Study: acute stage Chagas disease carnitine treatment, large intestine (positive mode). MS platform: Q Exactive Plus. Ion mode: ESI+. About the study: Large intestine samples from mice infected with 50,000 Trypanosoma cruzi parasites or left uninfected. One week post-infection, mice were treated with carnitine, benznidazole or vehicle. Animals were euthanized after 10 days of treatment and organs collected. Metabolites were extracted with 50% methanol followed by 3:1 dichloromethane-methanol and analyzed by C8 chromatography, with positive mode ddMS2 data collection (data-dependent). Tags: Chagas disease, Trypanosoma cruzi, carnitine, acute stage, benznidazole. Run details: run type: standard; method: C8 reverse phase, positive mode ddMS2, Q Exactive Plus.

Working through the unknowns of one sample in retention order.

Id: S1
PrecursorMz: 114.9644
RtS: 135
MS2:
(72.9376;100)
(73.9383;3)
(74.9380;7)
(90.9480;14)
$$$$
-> Reads as inorganic or metal-containing ion. Estimated probability 0.80.

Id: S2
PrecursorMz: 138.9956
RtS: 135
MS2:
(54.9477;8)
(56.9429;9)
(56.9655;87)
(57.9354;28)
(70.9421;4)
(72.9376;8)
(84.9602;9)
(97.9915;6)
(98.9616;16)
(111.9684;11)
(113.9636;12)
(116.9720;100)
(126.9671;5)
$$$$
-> Reads as inorganic or metal-containing ion. Estimated probability 0.80.

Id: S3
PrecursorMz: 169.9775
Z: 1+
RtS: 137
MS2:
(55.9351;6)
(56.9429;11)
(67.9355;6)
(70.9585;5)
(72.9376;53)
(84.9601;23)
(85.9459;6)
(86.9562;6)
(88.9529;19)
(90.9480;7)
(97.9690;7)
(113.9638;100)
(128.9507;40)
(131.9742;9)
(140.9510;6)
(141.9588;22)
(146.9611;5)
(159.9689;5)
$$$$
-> Ion formula probably C4H6Cl2NO2+. Another ion of the same compound would help confirm this. Estimated probability 0.56.
Fragment ions: 84.9601 = CH3Cl2+ (loss of C3H3NO2) | 128.9507 = C2H3Cl2O2+ (loss of C2H3N) | 140.9510 = C3H3Cl2O2+ (loss of CH3N)

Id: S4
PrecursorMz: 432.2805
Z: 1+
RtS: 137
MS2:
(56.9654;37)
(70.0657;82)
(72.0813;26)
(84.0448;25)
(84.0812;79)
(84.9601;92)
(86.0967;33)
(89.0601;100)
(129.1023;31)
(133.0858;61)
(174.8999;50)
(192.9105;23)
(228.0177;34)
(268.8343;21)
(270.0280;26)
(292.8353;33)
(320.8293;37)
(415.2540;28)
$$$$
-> The ion is C18H42NO10+. This scan alone may not settle the call. Much of the strong signal is not assigned to this ion.

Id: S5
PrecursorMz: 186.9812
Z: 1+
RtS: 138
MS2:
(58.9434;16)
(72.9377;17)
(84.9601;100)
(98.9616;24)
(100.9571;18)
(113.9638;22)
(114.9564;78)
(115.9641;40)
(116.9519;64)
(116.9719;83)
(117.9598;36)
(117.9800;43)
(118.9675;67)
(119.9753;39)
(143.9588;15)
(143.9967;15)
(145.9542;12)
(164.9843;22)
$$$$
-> Reads as inorganic or metal-containing ion. Estimated probability 0.80.

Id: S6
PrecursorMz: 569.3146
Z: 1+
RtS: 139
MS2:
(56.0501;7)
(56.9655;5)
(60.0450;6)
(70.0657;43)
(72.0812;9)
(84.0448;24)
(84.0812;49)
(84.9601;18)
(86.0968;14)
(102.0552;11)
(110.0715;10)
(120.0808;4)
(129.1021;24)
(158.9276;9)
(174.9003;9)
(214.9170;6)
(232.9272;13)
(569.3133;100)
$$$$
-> Low-mass fragments fit 120.0808 C8H10N+, 110.0715 C5H8N3+, 102.0552 C4H8NO2+, 86.0968 C5H12N+, 84.0812 C5H10N+, 84.0448 C4H6NO+, 72.0812 C4H10N+, 70.0657 C4H8N+, 60.0450 C2H6NO+, 56.0501 C3H6N+. Possible markers: 110.0715 (histidine immonium), 86.0968 (leucine or isoleucine immonium), 84.0812 (lysine or pipecolate immonium). No formula scored well. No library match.

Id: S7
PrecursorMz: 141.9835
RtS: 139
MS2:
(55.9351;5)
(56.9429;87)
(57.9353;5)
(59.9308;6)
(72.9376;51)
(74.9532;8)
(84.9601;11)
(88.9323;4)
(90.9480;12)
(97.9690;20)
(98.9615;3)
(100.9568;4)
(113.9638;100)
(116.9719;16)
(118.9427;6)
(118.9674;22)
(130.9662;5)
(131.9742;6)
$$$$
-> Reads as inorganic or metal-containing ion. Estimated probability 0.80.

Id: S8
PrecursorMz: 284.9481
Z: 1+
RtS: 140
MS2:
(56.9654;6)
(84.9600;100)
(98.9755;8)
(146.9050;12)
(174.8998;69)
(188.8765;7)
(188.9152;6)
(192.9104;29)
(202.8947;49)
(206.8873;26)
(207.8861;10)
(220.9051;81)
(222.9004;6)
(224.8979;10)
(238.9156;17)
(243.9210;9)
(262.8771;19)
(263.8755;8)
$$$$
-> Reads as inorganic or metal-containing ion. Estimated probability 0.80.

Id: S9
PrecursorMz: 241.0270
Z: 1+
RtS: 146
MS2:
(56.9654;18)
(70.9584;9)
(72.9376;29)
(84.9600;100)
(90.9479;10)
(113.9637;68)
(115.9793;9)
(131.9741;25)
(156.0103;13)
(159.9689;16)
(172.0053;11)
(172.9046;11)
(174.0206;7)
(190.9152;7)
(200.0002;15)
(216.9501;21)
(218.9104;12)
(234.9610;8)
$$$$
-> Probably not a sample metabolite as such: iron adduct ion, FeC8H13N2O3+. Estimated probability 0.87.

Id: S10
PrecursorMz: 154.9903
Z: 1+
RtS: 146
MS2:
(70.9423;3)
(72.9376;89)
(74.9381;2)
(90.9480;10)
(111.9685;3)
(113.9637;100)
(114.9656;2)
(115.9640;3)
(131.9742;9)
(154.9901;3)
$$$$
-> Reads as inorganic or metal-containing ion. Estimated probability 0.80.

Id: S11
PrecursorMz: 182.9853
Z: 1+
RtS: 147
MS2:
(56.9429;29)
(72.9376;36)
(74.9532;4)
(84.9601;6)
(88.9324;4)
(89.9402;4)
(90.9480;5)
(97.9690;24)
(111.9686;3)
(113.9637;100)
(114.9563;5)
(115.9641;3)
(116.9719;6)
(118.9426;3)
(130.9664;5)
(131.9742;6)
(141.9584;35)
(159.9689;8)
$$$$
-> Reads as inorganic or metal-containing ion. Estimated probability 0.80.

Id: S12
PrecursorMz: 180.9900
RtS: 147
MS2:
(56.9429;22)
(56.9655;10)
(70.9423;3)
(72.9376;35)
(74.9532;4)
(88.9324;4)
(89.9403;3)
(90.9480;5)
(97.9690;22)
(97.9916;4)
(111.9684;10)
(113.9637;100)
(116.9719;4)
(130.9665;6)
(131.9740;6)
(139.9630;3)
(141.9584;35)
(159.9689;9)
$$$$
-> Reads as inorganic or metal-containing ion. Estimated probability 0.80.

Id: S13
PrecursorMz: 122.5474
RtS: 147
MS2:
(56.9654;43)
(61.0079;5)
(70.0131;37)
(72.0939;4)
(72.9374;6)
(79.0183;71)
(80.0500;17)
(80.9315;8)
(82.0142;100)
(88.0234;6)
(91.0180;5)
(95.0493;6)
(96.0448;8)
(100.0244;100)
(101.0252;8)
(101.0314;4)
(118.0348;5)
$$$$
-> No formula scored well. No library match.

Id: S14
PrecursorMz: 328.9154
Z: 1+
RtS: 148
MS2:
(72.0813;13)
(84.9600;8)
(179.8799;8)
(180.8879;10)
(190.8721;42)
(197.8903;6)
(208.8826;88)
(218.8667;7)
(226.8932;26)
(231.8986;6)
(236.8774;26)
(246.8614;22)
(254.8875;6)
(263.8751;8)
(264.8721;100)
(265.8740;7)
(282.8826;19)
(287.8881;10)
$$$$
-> Reads as inorganic or metal-containing ion. Estimated probability 0.80.

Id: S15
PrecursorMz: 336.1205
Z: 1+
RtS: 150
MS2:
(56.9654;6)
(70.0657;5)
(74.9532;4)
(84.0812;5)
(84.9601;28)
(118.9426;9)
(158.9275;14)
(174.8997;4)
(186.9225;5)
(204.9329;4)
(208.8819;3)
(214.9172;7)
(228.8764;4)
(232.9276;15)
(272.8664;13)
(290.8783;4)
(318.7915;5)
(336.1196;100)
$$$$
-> Low-mass fragments fit 84.0812 C5H10N+, 70.0657 C4H8N+. Possible markers: 84.0812 (lysine or pipecolate immonium), 70.0657 (proline immonium). No formula scored well. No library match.
